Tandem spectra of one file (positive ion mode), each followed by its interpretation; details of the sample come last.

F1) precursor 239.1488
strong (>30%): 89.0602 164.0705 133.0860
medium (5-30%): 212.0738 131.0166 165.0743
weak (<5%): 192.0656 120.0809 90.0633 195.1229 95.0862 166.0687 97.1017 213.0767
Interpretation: Fragments with one fitting formula: 133.0860 C6H13O3+, 89.0602 C4H9O2+. Eluted at 7.9 min.

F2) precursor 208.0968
strong (>30%): 162.0913 [C10H12NO+ (loss of CH2O2)] 134.0965 [C9H12N+ (loss of C2H2O3)] 208.0968 [C11H14NO3+ precursor] 180.1018 [C10H14NO2+ (loss of CO)]
medium (5-30%): 190.0861 [C11H12NO2+ (loss of H2O)] 163.0948 182.0815 [C9H12NO3+ (loss of C2H2)] 135.1000 164.1075 [C10H14NO+ (loss of CO2)] 164.0704 [C9H10NO2+ (loss of C2H4O)] 181.1059
weak (<5%): 191.0900 172.9523 108.0448
Interpretation: C11H14NO3+; most likely C11H13NO3 as [M+H]+. No structure assigned. Eluted at 7.9 min.

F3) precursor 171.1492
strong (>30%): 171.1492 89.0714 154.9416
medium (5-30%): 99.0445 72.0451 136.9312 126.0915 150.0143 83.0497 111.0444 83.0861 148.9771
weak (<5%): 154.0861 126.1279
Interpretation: C9H19N2O+; most likely C9H18N2O as [M+H]+. No structure assigned. Eluted at 7.9 min.

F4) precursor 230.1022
strong (>30%): 230.1023 [C10H16NO5+ precursor]
medium (5-30%): 212.0915 [C10H14NO4+ (loss of H2O)] 202.1078 [C9H16NO4+ (loss of CO)] 213.9223 144.0653 [C6H10NO3+ (loss of C4H6O2)]
weak (<5%): 98.0603 [C5H8NO+] 184.0969 [C9H14NO3+ (loss of CH2O2)] 174.1284 213.9417 212.9439 193.9301 57.0707 [C4H9+] 126.0548 [C6H8NO2+] 175.0163
Interpretation: C10H16NO5+; most likely C10H15NO5 as [M+H]+. No structure assigned. Eluted at 7.9 min.

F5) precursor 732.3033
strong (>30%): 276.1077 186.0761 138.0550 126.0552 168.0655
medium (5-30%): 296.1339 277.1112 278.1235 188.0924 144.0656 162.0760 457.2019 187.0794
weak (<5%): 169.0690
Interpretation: Fragments with one fitting formula: 168.0655 C8H10NO3+, 144.0656 C6H10NO3+, 138.0550 C7H8NO2+, 126.0552 C6H8NO2+. Eluted at 8.0 min.

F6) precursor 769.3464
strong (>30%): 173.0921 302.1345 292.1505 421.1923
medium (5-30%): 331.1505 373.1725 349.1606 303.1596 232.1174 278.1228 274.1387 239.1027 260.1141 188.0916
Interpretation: Fragments with one fitting formula: 173.0921 C7H13N2O3+. Eluted at 8.1 min.

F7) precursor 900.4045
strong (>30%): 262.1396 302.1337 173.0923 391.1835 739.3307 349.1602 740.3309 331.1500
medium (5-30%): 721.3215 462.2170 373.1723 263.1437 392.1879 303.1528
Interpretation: Fragments with one fitting formula: 173.0923 C7H13N2O3+. Eluted at 8.2 min.

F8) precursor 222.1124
strong (>30%): 194.1177 [C11H16NO2+ (loss of CO)] 138.0551 [C7H8NO2+ (loss of C5H8O)] 148.1121 [C10H14N+ (loss of C2H2O3)] 110.0604 [C6H8NO+] 82.0657 [C5H8N+]
medium (5-30%): 176.1070 [C11H14NO+ (loss of CH2O2)] 222.1125 [C12H16NO3+ precursor] 195.1211 113.0600 [C6H9O2+] 149.1157 139.0583 204.1022 [C12H14NO2+ (loss of H2O)] 95.0494 [C6H7O+] 94.0654 [C6H8N+]
Interpretation: C12H16NO3+; most likely C12H15NO3 as [M+H]+. No structure assigned. Eluted at 8.2 min.

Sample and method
Organism: Clostridium difficile
Mass spectrometer: UHPLC dionex 3000- qExactive Focus
Strain: 630Δerm
Genotype: csfV ΔpgdA ΔpgdB triple mutant
Material: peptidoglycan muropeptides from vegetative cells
Time: 6 h exponential growth
Medium: sporulation medium
Dataset: 2020 LCMS CdifficilePGs deacetylation
Keywords: N-deacetylase, Lysozyme, peptidoglycan
